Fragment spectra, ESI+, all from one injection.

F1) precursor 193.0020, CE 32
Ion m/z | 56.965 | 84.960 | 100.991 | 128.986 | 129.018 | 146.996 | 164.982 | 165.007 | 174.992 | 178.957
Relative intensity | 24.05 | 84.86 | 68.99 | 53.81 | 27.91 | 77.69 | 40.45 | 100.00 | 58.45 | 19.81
Reads as calcium adduct ion (CaC4H9O6+). The spectrum may be mixed. Elutes at 78 s.

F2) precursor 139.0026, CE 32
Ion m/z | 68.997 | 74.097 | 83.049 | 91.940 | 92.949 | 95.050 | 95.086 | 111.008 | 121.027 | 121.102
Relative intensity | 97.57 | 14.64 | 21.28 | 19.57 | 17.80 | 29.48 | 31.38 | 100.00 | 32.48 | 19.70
Tentative composition C6H3O4+. The spectrum may be mixed. Elutes at 78 s.

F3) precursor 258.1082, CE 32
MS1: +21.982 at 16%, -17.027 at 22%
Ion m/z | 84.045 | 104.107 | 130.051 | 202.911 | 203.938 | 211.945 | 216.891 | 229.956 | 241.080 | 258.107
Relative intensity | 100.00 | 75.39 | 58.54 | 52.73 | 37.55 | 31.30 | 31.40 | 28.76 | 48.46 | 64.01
C10H16N3O5+; most likely C10H15N3O5 as [M+H]+. No structure assigned. Elutes at 79 s.

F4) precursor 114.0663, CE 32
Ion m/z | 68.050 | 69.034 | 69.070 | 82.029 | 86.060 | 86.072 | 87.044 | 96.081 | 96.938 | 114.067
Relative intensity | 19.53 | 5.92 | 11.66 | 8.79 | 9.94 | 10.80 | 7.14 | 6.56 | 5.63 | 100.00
Composition C4H8N3O+; not identified further. The spectrum may be mixed. Elutes at 78 s.

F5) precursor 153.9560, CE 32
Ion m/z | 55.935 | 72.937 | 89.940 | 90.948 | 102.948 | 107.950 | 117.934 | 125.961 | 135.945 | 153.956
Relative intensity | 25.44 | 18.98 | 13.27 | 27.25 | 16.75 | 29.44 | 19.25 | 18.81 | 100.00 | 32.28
Likely inorganic or metal-containing ion. The spectrum may be mixed. Elutes at 78 s.

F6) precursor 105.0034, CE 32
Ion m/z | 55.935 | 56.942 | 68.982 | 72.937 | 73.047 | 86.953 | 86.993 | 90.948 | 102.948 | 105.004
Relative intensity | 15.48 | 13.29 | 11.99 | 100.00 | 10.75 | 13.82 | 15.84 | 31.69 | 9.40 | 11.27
Likely inorganic or metal-containing ion. The spectrum may be mixed. Elutes at 78 s.

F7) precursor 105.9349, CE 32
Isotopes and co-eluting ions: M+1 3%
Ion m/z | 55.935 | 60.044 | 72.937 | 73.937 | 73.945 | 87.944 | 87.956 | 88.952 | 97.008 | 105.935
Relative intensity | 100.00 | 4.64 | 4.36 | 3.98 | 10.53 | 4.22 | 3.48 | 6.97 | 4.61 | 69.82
Likely inorganic or metal-containing ion. Elutes at 79 s.

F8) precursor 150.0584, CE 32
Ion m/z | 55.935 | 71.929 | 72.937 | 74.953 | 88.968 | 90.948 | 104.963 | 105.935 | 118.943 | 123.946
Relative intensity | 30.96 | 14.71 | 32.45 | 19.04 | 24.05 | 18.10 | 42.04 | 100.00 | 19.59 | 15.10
Composition C5H12NO2S+; not identified further. Some main peaks are unassigned, so the spectrum may be mixed. The spectrum may be mixed. Elutes at 78 s.

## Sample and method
Source: Homo sapiens
Acquired on: Thermo Q Exactive HF-X Orbitrap
Preparation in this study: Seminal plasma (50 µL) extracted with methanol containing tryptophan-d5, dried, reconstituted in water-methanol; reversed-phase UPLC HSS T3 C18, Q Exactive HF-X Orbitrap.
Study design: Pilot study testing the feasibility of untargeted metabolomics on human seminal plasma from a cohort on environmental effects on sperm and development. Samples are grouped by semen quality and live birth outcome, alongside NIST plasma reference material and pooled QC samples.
Material: NIST SRM 1950 blood plasma
Run type: standard
Run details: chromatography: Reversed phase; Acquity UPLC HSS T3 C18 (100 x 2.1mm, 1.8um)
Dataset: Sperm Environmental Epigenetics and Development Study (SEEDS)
